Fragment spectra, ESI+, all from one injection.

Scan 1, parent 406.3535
over 40%: m/z 406.3527 [precursor]
10 to 40%: m/z 102.0915 [C5H12NO+]; 128.0878; 371.1829; 95.0856 [C7H11+]; 119.0859 [C9H11+]; 107.0857 [C8H11+]; 389.1952
up to 10%: m/z 81.0702 [C6H9+]; 371.2242; 109.1015 [C8H13+]; 145.1013 [C11H13+]; 133.1011 [C10H13+]; 105.0700 [C8H9+]; 353.2127; 121.1012; 93.0698 [C7H9+]; 171.1171 [C13H15+]; 164.1285 [C7H18NO3+]; 149.0960 [C10H13O+]; 343.1916; 157.1013 [C12H13+]; 325.1804; 135.0804 [C9H11O+]; 95.0493 [C6H7O+]; 159.1170 [C12H15+]; 131.0856 [C10H11+]; 137.0962 [C9H13O+]
Result: Best ion formula, uncertain: C22H48NO5+. This ion alone may not settle the call. Retention 563 s.

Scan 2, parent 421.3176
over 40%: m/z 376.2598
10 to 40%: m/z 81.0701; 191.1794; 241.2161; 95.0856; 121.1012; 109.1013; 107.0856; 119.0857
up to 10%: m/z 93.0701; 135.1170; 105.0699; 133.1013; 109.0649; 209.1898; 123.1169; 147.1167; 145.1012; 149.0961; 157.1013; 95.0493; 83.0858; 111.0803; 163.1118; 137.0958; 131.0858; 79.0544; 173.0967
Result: Losses from the precursor: C2H7N to 376.2598. Candidate ion formulas, none certain: C23H41N4O3+ 0.72. If right, neutral C23H40N4O3, [M+H]+. Under C23H41N4O3+: fragment formulas: 376.2598 C21H34N3O3+, 241.2161 C15H29O2+, 209.1898 C14H25O+, 191.1794 C14H23+, 173.0967 C12H13O+, 163.1118 C11H15O+, 157.1013 C12H13+, 149.0961 C10H13O+, 147.1167 C11H15+, 145.1012 C11H13+, 137.0958 C9H13O+, 135.1170 C10H15+, 133.1013 C10H13+, 131.0858 C10H11+, 123.1169 C9H15+, 119.0857 C9H11+, 111.0803 C7H11O+, 109.1013 C8H13+, 109.0649 C7H9O+, 107.0856 C8H11+, 105.0699 C8H9+, 95.0856 C7H11+, 95.0493 C6H7O+, 93.0701 C7H9+, 83.0858 C6H11+, 81.0701 C6H9+, 79.0544 C6H7+. Retention 573 s.

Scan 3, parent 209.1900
over 40%: m/z 209.1896 [precursor]; 121.1012; 107.0856 [C8H11+ loss of C6H14O]; 109.1012 [C8H13+ loss of C6H12O]; 93.0700 [C7H9+ loss of C7H16O]; 135.1169 [C10H15+ loss of C4H10O]; 99.0442; 95.0856 [C7H11+ loss of C7H14O]; 133.1013; 153.0912
10 to 40%: m/z 81.0701 [C6H9+ loss of C8H16O]; 149.1326 [C11H17+ loss of C3H8O]; 191.1432; 173.1324; 131.0857; 163.1484 [C12H19+ loss of C2H6O]; 125.0961 [C8H13O+ loss of C6H12]; 149.0963; 95.0492 [C6H7O+ loss of C8H18]; 191.1796 [C14H23+ loss of H2O]; 111.0806 [C7H11O+ loss of C7H14]; 153.1277 [C10H17O+ loss of C4H8]; 135.0803; 105.0699 [C8H9+ loss of C6H16O]; 191.1065; 123.1167 [C9H15+ loss of C5H10O]; 109.0647 [C7H9O+ loss of C7H16]; 85.0651 [C5H9O+ loss of C9H16]
Result: C14H25O+; most likely C14H24O as [M+H]+. No structure assigned. Retention 588 s.

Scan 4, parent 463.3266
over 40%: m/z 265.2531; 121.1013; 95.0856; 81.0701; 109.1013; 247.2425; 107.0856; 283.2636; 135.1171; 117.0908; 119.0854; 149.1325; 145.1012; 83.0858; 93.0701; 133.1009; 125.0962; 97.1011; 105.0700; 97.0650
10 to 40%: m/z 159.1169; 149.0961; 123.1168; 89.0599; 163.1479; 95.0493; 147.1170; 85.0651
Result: Losses from the precursor: C6H12O6 to 283.2636. Low-mass fragments fit 163.1479 C12H19+, 159.1169 C12H15+, 149.1325 C11H17+, 149.0961 C10H13O+, 147.1170 C11H15+, 145.1012 C11H13+, 135.1171 C10H15+, 133.1009 C10H13+, 125.0962 C8H13O+, 123.1168 C9H15+, 119.0854 C9H11+, 117.0908 C6H13O2+, 109.1013 C8H13+, 107.0856 C8H11+, 105.0700 C8H9+, 97.1011 C7H13+, 97.0650 C6H9O+, 95.0856 C7H11+, 95.0493 C6H7O+, 93.0701 C7H9+, 89.0599 C4H9O2+, 85.0651 C5H9O+, 83.0858 C6H11+, 81.0701 C6H9+. Commonly read as 89.0599 (polyethylene glycol unit), though other structures fit. Retention 592 s.

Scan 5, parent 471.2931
over 40%: m/z 471.2921 [precursor]
10 to 40%: m/z 236.1499; 237.1517; 453.3456; 107.0857 [C8H11+]; 95.0856 [C7H11+]; 109.1014 [C8H13+]; 81.0702 [C6H9+]; 119.0854 [C9H11+]; 121.1012; 133.0650 [C9H9O+]; 105.0701 [C8H9+]; 145.0652 [C10H9O+]; 91.0543 [C7H7+]; 93.0702 [C7H9+]; 133.1015 [C10H13+]; 454.1706; 145.1011 [C11H13+]; 147.1172 [C11H15+]; 159.1171 [C12H15+]
up to 10%: m/z 109.0650 [C7H9O+]; 95.0492 [C6H7O+]; 125.0963 [C8H13O+]; 157.1015 [C12H13+]; 79.0546 [C6H7+]; 135.1171 [C10H15+]; 147.0806 [C10H11O+]; 135.0808 [C9H11O+]
Result: Best ion formula, uncertain: C23H44NaO8+. This ion alone may not settle the call. Retention 596 s.

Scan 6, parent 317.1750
over 40%: m/z 317.1750 [precursor]
10 to 40%: m/z 299.2010; 81.0701 [C6H9+]; 95.0856 [C7H11+]; 119.0856 [C9H11+ loss of C10H14O4]; 107.0855 [C8H11+]; 109.1013 [C8H13+]; 133.1012 [C10H13+ loss of C9H12O4]
up to 10%: m/z 145.1012 [C11H13+ loss of C8H12O4]; 121.1012; 93.0699 [C7H9+]; 299.1646 [C19H23O3+ loss of H2O]; 215.1071 [C14H15O2+ loss of C5H10O2]; 105.0699 [C8H9+]; 173.0963 [C12H13O+ loss of C7H12O3]; 147.1169 [C11H15+ loss of C8H10O4]; 159.1170 [C12H15+ loss of C7H10O4]; 161.0962 [C11H13O+ loss of C8H12O3]; 299.2398; 135.1167 [C10H15+ loss of C9H10O4]; 187.1122 [C13H15O+ loss of C6H10O3]; 83.0493 [C5H7O+]; 191.1431 [C13H19O+ loss of C6H6O3]; 201.0908 [C13H13O2+ loss of C6H12O2]; 157.1016 [C12H13+ loss of C7H12O4]; 189.1274 [C13H17O+ loss of C6H8O3]; 271.1696 [C18H23O2+ loss of CH2O2]; 109.0648 [C7H9O+]
Result: Ion formula C19H25O4+; adduct and structure open. Retention 598 s.

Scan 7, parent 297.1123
over 40%: m/z 237.0912 [C16H13O2+ loss of C2H4O2]
10 to 40%: m/z 209.0598 [C14H9O2+ loss of C4H8O2]
up to 10%: m/z 283.0305; 121.1013; 95.0855 [C7H11+]; 81.0701 [C6H9+]; 281.0508; 113.0597 [C6H9O2+ loss of C12H8O2]; 109.1012; 107.0856; 266.9992; 297.1093 [precursor]; 93.0699; 279.1379; 279.2325; 141.1274; 167.1433; 181.1223; 133.1011; 135.1170; 123.1168; 149.1329; 219.0809; 251.1437; 197.0962; 83.0857; 119.0857; 147.1171
Result: C18H17O4+; most likely C18H16O4 as [M+H]+. No structure assigned. Retention 603 s.

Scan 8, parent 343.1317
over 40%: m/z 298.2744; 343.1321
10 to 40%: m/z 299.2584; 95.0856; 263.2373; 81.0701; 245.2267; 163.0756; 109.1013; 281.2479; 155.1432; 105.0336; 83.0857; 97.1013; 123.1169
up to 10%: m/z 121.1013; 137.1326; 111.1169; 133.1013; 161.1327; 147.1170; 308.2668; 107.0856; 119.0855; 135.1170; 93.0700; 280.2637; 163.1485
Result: Low-mass fragments fit 163.1485 C12H19+, 161.1327 C12H17+, 155.1432 C10H19O+, 147.1170 C11H15+, 137.1326 C10H17+, 135.1170 C10H15+, 133.1013 C10H13+, 123.1169 C9H15+, 119.0855 C9H11+, 111.1169 C8H15+, 109.1013 C8H13+, 107.0856 C8H11+, 97.1013 C7H13+, 95.0856 C7H11+, 93.0700 C7H9+, 83.0857 C6H11+, 81.0701 C6H9+. Retention 635 s.

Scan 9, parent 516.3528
over 40%: m/z 103.0391 [C4H7O3+]; 87.0442 [C4H7O2+]
10 to 40%: m/z 131.0704 [C6H11O3+]; 121.0650 [C8H9O+]; 241.1430 [C13H21O4+]; 165.0912 [C10H13O2+]; 373.1859 [C18H29O8+ loss of C9H21N]; 135.0805 [C9H11O+]; 89.0599; 291.2319 [C19H31O2+]; 179.1069 [C11H15O2+]; 133.0861; 85.1014 [C6H13+]; 149.0965 [C10H13O+]; 221.1171 [C13H17O3+]; 247.2057 [C17H27O+]; 209.1175 [C12H17O3+]; 175.0967 [C8H15O4+]; 107.0857 [C8H11+]
up to 10%: m/z 147.0656 [C6H11O4+]; 109.1014 [C8H13+]; 93.0700 [C7H9+]; 147.0803 [C10H11O+]; 95.0855 [C7H11+]; 81.0702 [C6H9+]; 145.1012 [C11H13+]; 177.0912 [C11H13O2+]; 119.0857 [C9H11+]
Result: Tentatively CCCCCCCCCc1ccc(OCCOCCOCCOCCOCCOCC(=O)O)cc1 or a related isomer (C27H46O8, [M+NH4]+). Retention 645 s.
Structure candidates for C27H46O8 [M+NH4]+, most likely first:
  42% CCCCCCCCCc1ccc(OCCOCCOCCOCCOCCOCC(=O)O)cc1
  8% CCC(C)CCC(CC)c1ccc(OCCOCCOCCOCCOCCOCC(=O)O)cc1
  50% something else

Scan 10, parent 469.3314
over 40%: m/z 383.2584 [C25H35O3+ loss of C5H10O]
10 to 40%: m/z 128.0709; 89.0597; 353.2474 [C24H33O2+ loss of C6H12O2]
up to 10%: m/z 133.0860; 437.3068 [C29H41O3+ loss of CH4O]; 143.1070 [C8H15O2+]; 125.0966 [C8H13O+]; 107.0856 [C8H11+]; 409.3155; 93.0700 [C7H9+]; 121.1016; 206.8834; 205.1099; 97.1016 [C7H13+]; 135.0806 [C9H11O+]; 220.8974; 81.0700 [C6H9+]; 313.9413; 162.0013; 85.0653 [C5H9O+]; 95.0855 [C7H11+]; 261.2161; 283.1723; 222.7682
Result: Best ion formula, uncertain: C30H45O4+. Retention 678 s.

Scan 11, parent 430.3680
over 40%: m/z 137.0711; 93.0700 [C7H9+]; 133.1013 [C10H13+]
10 to 40%: m/z 151.1120 [C10H15O+]; 168.1385 [C10H18NO+]; 430.3689 [precursor]; 282.2792 [C18H36NO+ loss of C10H12O]; 110.0966 [C7H12N+]; 94.0652 [C6H8N+]; 81.0702 [C6H9+]
up to 10%: m/z 109.1013 [C8H13+]; 95.0856 [C7H11+]; 150.1279 [C10H16N+]; 105.0702 [C8H9+]; 107.0858 [C8H11+]; 135.1169 [C10H15+]; 265.2526 [C18H33O+ loss of C10H15NO]; 97.1015 [C7H13+]; 83.0858 [C6H11+]; 149.1323 [C11H17+]; 91.0539 [C7H7+]; 121.1014; 149.0712; 166.1228 [C10H16NO+]; 263.2374 [C18H31O+ loss of C10H17NO]; 125.0961 [C8H13O+]; 247.2423; 106.0652
Result: Ion formula C28H48NO2+; adduct and structure open. Retention 690 s.

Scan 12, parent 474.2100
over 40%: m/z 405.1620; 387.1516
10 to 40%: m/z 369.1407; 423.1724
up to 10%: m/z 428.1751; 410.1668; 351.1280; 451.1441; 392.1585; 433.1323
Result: Candidate ion formulas, none certain: C18H37NO11P+ 0.14. Retention 792 s.

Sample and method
Source given for the study: environmental samples
MS platform: Q Exactive
Study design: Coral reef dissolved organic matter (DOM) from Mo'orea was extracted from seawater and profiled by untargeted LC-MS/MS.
Material: seawater DOM (PPL extract)
Setting: coral reef, Mo'orea
Method: Q Exactive LC-MS/MS, PPL extract
Study: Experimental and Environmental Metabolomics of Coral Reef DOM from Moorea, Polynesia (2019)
